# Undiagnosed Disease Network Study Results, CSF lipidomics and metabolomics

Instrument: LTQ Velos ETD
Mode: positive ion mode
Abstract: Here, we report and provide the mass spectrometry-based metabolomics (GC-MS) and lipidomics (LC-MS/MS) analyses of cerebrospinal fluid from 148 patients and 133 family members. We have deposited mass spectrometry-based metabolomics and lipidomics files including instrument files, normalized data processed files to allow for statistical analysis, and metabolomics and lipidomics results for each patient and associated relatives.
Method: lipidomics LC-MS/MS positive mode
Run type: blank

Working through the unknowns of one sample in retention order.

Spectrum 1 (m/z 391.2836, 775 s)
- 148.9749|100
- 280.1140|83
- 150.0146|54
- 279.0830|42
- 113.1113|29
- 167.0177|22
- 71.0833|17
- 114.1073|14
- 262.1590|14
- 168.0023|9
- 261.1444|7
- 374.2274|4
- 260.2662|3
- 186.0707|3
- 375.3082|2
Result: Tentative composition C24H39O4+. A better scan would help confirm this. Some main peaks are unassigned, so the spectrum may be mixed.

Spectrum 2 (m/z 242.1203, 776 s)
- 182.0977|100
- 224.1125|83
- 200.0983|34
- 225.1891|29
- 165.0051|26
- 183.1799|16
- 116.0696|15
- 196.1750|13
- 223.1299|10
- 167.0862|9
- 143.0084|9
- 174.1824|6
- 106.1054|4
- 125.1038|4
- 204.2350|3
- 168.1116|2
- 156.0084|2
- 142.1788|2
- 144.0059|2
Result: Neutral losses: C2H4O2 to 182.0977. By mass alone: 116.0696 C5H10NO2+. Formula: undetermined. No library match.

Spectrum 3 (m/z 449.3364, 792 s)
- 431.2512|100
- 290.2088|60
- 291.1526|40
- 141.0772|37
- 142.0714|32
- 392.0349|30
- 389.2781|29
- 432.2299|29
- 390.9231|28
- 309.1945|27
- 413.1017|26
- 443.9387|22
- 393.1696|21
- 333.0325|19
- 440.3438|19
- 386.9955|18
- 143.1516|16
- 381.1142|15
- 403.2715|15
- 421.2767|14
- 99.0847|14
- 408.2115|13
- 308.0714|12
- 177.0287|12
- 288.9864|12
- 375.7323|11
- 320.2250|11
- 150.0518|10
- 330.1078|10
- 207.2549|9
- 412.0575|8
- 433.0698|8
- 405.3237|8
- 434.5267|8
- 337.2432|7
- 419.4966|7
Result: Tentative composition C26H45N2O4+. A better scan would help confirm this. Some main peaks are unassigned, so the spectrum may be mixed.

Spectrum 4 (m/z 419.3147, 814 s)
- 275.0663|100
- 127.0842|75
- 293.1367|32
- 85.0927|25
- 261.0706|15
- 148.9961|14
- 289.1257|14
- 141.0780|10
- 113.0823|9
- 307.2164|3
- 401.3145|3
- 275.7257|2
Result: Composition C26H43O4+; not identified further. A better scan would help confirm this. Some main peaks are unassigned, so the spectrum may be mixed.

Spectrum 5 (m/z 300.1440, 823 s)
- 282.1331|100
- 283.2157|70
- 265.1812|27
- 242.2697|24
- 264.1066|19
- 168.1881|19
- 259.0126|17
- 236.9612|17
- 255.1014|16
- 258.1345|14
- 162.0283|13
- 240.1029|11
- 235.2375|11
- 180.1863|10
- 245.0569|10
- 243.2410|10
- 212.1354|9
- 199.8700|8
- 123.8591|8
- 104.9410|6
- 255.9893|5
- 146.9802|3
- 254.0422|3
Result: Neutral losses: H2O to 282.1331, C2H2O to 258.1345. Formula: undetermined. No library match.

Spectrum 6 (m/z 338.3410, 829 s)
- 338.3418|100 (C22H44NO+ (precursor))
- 303.3047|33 (C22H39+ loss of H2O + NH3)
- 321.3151|32 (C22H41O+ loss of NH3)
- 97.1009|15 (C7H13+)
- 111.1167|11 (C8H15+)
- 135.1169|11 (C10H15+)
- 149.1324|11 (C11H17+)
- 114.0912|10 (C6H12NO+)
- 95.0853|10 (C7H11+)
- 109.1011|9 (C8H13+)
- 128.1070|8 (C7H14NO+)
- 163.1481|8 (C12H19+)
- 142.1226|7 (C8H16NO+)
- 121.1011|7 (C9H13+)
- 156.1383|6 (C9H18NO+)
- 123.1168|6 (C9H15+)
- 100.0755|5 (C5H10NO+)
- 170.1540|5 (C10H20NO+)
- 125.0961|5 (C8H13O+)
- 184.1695|5 (C11H22NO+)
- 177.1638|5 (C13H21+)
- 212.2008|4 (C13H26NO+)
- 139.1118|4 (C9H15O+)
- 125.1324|4 (C9H17+)
- 226.2167|4 (C14H28NO+)
- 111.0803|4 (C7H11O+)
- 198.1852|4 (C12H24NO+)
- 240.2325|4 (C15H30NO+ loss of C7H14)
- 191.1794|4
- 254.2479|4 (C16H32NO+ loss of C6H12)
- 153.1275|4 (C10H17O+)
- 268.2637|4 (C17H34NO+ loss of C5H10)
- 282.2792|4 (C18H36NO+ loss of C4H8)
- 167.1431|4 (C11H19O+)
- 137.1325|3 (C10H17+)
- 97.0646|3 (C6H9O+)
Result: A weak lead: FA 22:1 amide, C22H43NO, [M+H]+. Confidence 0.60.

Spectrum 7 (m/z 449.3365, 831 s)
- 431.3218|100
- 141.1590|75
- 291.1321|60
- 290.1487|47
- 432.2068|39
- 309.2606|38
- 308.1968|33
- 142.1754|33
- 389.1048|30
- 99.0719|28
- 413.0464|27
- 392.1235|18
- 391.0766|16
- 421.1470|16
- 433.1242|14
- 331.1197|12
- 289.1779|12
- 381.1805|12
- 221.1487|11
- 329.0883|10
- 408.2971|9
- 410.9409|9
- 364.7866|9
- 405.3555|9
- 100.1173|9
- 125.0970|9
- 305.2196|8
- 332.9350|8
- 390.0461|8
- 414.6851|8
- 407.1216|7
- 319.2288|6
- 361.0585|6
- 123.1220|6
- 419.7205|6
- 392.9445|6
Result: Tentative composition C26H45N2O4+.

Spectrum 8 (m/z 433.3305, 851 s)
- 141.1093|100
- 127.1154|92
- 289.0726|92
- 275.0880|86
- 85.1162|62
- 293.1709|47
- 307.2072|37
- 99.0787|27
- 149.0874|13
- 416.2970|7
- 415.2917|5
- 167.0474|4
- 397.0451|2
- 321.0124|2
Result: Tentative composition C27H45O4+. A better scan would help confirm this. Some main peaks are unassigned, so the spectrum may be mixed.

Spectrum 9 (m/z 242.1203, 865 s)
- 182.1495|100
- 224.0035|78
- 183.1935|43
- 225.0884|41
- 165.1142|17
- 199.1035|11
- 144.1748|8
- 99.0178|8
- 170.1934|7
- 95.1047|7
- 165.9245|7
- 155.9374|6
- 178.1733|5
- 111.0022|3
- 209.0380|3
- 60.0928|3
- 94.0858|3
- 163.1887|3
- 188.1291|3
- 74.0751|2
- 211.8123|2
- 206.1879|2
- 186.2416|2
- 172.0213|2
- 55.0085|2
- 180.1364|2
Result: Formula: undetermined. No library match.

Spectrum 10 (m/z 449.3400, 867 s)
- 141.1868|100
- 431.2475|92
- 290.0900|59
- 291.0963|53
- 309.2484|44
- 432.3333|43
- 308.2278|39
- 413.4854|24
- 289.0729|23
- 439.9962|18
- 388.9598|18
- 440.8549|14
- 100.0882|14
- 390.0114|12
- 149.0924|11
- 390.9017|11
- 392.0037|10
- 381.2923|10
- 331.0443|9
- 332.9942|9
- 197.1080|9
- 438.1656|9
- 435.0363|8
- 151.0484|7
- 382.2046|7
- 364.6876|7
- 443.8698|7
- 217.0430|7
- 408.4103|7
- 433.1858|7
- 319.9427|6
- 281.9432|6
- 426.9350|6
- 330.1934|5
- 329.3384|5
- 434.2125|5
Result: Tentative composition C26H45N2O4+. A better scan would help confirm this. Some main peaks are unassigned, so the spectrum may be mixed.

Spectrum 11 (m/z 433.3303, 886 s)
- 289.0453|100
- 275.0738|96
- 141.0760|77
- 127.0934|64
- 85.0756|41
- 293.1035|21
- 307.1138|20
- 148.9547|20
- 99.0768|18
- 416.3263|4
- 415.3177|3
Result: Tentative composition C27H45O4+. A better scan would help confirm this. Some main peaks are unassigned, so the spectrum may be mixed.

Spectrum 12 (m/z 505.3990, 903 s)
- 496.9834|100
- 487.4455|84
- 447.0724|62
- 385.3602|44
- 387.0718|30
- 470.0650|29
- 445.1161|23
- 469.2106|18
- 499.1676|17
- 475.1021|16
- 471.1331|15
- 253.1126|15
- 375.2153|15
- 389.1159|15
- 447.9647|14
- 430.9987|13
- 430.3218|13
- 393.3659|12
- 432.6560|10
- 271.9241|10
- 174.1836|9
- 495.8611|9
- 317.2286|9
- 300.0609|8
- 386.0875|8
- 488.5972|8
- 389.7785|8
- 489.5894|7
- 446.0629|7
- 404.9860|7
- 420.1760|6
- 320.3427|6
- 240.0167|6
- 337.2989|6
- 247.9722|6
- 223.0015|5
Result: Tentative composition C30H53N2O4+. A better scan would help confirm this. Some main peaks are unassigned, so the spectrum may be mixed.

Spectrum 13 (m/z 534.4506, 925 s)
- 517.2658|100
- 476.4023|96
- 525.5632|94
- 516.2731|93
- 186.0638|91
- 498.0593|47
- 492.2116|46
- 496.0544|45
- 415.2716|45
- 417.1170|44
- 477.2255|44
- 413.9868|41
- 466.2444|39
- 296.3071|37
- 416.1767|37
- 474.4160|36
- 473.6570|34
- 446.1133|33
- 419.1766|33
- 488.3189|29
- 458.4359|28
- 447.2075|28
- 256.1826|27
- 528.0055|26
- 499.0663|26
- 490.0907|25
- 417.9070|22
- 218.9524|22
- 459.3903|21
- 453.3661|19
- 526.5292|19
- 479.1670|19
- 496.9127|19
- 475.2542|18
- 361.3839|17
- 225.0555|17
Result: Tentative composition C33H60NO4+. A better scan would help confirm this. Some main peaks are unassigned, so the spectrum may be mixed.

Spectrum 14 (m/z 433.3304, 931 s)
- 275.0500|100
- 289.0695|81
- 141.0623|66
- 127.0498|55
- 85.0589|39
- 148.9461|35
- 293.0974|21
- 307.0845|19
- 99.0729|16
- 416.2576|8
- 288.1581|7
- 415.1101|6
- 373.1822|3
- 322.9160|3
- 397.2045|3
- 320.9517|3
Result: Tentative composition C27H45O4+. A better scan would help confirm this. Some main peaks are unassigned, so the spectrum may be mixed.

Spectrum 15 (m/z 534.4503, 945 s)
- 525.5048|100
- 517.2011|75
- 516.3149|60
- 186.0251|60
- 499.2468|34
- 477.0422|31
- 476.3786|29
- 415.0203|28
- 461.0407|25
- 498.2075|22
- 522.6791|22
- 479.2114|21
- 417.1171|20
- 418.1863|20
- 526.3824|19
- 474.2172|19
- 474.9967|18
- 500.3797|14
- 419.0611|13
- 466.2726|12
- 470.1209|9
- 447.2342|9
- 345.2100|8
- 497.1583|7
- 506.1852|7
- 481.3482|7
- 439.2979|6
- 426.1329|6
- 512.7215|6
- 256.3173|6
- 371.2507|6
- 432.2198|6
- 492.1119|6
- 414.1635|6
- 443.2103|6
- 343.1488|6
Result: Composition C33H60NO4+; not identified further. A better scan would help confirm this. Some main peaks are unassigned, so the spectrum may be mixed.

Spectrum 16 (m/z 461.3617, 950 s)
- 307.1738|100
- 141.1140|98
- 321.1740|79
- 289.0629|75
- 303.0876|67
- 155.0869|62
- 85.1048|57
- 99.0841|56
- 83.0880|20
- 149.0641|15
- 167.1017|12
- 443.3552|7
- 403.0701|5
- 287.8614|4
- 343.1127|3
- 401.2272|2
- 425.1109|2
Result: Composition C29H49O4+; not identified further. A better scan would help confirm this. Some main peaks are unassigned, so the spectrum may be mixed.
